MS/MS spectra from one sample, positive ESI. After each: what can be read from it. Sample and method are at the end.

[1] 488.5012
w <10%: 74.097, 89.061, 369.343, 428.327
m 10-40%: 107.070 [C4H11O3+], 289.275 [C17H37O3+], 391.336, 471.465, 471.483
s >40%: 488.506 [C30H66NO3+ (precursor)]
Call: Likely formula C30H62O3 ([M+NH4]+, ion C30H66NO3+). Likely class: Organooxygen compounds. A better scan would help confirm this. Observed at 8.2 min.
Chance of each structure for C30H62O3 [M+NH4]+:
- 0.18 1-[2-(2-tridecoxyethoxy)ethoxy]tridecane, CCCCCCCCCCCCCOCCOCCOCCCCCCCCCCCCC
- 0.07 1-[2-(2-dodecoxyethoxy)ethoxy]tetradecane, CCCCCCCCCCCCCCOCCOCCOCCCCCCCCCCCC
- 0.03 CCCCCCCCCCCCCCCCCCCCCCCCCCOCCOCCO (in silico)
- 0.72 not listed

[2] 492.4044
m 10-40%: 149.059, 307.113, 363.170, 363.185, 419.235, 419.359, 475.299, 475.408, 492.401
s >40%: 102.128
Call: Small ions: 102.128 C6H16N+. Formula candidates: C30H54NO4+ (31% of fragment height). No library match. Observed at 8.2 min.

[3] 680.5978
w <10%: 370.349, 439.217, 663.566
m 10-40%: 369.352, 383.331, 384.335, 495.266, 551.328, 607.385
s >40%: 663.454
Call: Best ion formula, uncertain: C45H78NO3+. Another ion of the same compound would help confirm this. Much of the strong signal is not assigned to this ion. Observed at 8.2 min.

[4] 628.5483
w <10%: 355.280, 369.309, 383.337, 439.409
m 10-40%: 439.376, 593.538
s >40%: 383.314, 411.345 [C25H47O4+], 467.412 [C29H55O4+], 628.552 [C37H74NO6+ (precursor)]
Call: Composition C37H74NO6+; not identified further. Likely class: Glycerolipids. A better scan would help confirm this. Observed at 8.3 min.

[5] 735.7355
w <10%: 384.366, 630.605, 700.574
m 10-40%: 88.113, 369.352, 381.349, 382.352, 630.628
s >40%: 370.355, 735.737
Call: Formula: undetermined. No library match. Observed at 8.6 min.

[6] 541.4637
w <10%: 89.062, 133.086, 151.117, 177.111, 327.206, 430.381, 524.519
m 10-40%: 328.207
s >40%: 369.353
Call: Formula candidates: C36H61O3+ (51% of fragment height). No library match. Observed at 8.8 min.

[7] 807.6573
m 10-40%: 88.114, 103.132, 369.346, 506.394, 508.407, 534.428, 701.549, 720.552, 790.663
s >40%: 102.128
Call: Likely formula C44H88NO8P ([M+NH4]+, ion C44H92N2O8P+). Observed at 8.9 min.

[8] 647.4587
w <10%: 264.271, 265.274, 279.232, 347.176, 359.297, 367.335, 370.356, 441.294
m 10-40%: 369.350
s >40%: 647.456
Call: Best ion formula, uncertain: C42H64O3P+. The call may need more than this one scan. Observed at 9.1 min.

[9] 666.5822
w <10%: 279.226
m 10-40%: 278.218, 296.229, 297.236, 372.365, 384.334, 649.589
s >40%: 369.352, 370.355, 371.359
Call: Best ion formula, uncertain: C44H76NO3+. Observed at 9.5 min.

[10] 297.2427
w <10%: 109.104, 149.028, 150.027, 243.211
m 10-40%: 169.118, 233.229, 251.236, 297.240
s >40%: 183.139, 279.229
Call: Likely formula C18H32O3 ([M+H]+, ion C18H33O3+). Observed at 9.7 min.

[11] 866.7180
m 10-40%: 521.461 [C36H59NO+•], 545.456 [C35H61O4+], 547.473 [C35H63O4+], 575.498, 579.539, 593.463 [C35H63NO6+•], 849.731, 849.761
s >40%: 551.506 [C35H67O4+], 593.506
Call: Best ion formula, uncertain: C55H96NO6+. Likely class: Glycerolipids. Observed at 9.8 min.

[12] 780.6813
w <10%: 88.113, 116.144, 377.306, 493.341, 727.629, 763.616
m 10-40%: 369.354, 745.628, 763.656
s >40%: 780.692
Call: Precursor loses NH3 to 763.656. Small ions: 116.144 C7H18N+, 88.113 C5H14N+. Formula: undetermined. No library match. Observed at 9.9 min.

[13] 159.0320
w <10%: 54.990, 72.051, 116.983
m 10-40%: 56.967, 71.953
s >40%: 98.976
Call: Likely inorganic or metal-containing ion. Observed at 9.9 min.

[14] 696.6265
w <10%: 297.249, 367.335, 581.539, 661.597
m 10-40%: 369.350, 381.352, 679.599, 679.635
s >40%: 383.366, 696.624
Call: Formula candidates: C41H82N3O5+ (69% of fragment height). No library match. Observed at 10.0 min.

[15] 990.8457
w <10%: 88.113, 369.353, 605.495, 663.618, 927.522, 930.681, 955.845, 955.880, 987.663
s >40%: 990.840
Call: Formula: undetermined. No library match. Observed at 10.2 min.

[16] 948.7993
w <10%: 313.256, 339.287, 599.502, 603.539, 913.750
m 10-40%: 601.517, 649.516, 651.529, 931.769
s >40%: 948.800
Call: Composition C61H106NO6+; not identified further. Observed at 10.2 min.

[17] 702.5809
w <10%: 147.115, 161.133, 175.148, 243.211, 257.228, 317.210, 367.335
m 10-40%: 702.584 [C47H76NO3+ (precursor)]
s >40%: 369.351 [C27H45+], 685.555 [C47H73O3+ loss of NH3]
Call: Tentatively the lipid CE 20:6;O (C47H72O3, [M+NH4]+). Observed at 10.3 min.

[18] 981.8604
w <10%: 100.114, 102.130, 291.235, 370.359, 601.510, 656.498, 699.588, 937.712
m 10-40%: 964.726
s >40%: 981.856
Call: Best ion formula, uncertain: C62H113N2O6+. Another ion of the same compound would help confirm this. Observed at 10.3 min.

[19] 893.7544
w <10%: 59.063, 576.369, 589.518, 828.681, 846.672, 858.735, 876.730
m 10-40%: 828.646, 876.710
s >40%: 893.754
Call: Composition C56H102NaO6+; not identified further. Another ion of the same compound would help confirm this. Observed at 10.6 min.

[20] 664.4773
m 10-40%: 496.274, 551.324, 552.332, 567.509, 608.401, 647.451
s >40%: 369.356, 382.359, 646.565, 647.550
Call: Precursor loses NH3 to 647.451. Formula: undetermined. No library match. Observed at 10.8 min.

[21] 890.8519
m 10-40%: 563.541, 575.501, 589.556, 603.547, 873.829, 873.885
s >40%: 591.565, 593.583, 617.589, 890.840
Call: Composition C57H112NO5+; not identified further. A better scan would help confirm this. Observed at 11.2 min.

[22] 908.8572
w <10%: 523.474 [C33H63O4+], 537.482, 579.539, 621.575, 649.620, 663.630 [C43H83O4+]
m 10-40%: 551.500, 607.564 [C39H75O4+], 635.597 [C41H79O4+]
s >40%: 908.860 [C57H114NO6+ (precursor)]
Call: Best ion formula, uncertain: C57H114NO6+. Observed at 11.3 min.

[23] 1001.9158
w <10%: 59.062, 575.507 [C37H67O4+], 577.518, 661.617 [C43H81O4+], 663.633 [C43H83O4+], 687.609, 687.620 [C44H81NO4+•], 687.633 [C45H83O4+], 703.653 [C41H87N2O6+]
s >40%: 1001.919 [C63H121N2O6+ (precursor)]
Call: Best ion formula, uncertain: C63H121N2O6+. Another ion of the same compound would help confirm this. Observed at 11.3 min.

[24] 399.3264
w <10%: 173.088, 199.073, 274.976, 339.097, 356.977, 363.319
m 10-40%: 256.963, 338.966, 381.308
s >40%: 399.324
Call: Best ion formula, uncertain: C27H43O2+. The call may need more than this one scan. Observed at 11.7 min.

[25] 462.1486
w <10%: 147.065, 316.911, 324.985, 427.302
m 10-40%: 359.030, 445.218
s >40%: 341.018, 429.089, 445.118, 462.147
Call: Likely siloxane background ion. Observed at 12.0 min.

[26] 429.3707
w <10%: 149.095, 163.112 [C11H15O+], 177.091 [C11H13O2+], 191.106 [C12H15O2+], 205.122 [C13H17O2+], 219.138 [C14H19O2+], 383.331 [C27H43O+ loss of C2H6O], 401.341 [C27H45O2+ loss of C2H4]
m 10-40%: 165.091 [C10H13O2+]
s >40%: 429.373 [C29H49O2+ (precursor)]
Call: Best ion formula, uncertain: C29H49O2+. Likely class: Prenol lipids. A better scan would help confirm this. Observed at 12.1 min.

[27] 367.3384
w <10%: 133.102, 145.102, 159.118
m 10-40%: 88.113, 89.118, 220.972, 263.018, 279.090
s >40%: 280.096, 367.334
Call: Small ions: 159.118 C12H15+, 145.102 C11H13+, 133.102 C10H13+, 88.113 C5H14N+. Formula: undetermined. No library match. Observed at 12.1 min.

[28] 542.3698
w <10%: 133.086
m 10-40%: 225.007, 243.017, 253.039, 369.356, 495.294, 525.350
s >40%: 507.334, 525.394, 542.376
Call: Precursor loses H2O + NH3 to 507.334. Small ions: 133.086 C6H13O3+. Formula: undetermined. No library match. Observed at 13.5 min.

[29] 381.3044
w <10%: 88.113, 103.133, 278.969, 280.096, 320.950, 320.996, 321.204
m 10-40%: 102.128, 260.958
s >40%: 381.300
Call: Small ions: 102.128 C6H16N+, 88.113 C5H14N+. Formula: undetermined. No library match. Observed at 13.5 min.

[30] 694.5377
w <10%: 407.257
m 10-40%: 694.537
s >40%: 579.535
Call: Best ion formula, uncertain: C37H77NO8P+. Another ion of the same compound would help confirm this. Observed at 14.0 min.

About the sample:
Organism or sample type: Rattus norvegicus
Material: plasma
Genotype: low capacity runner
Feeding state: Fast
Time: 52 weeks of diet
Method: reversed phase LC-QTOF
Treatment: caloric restriction 40%
Title: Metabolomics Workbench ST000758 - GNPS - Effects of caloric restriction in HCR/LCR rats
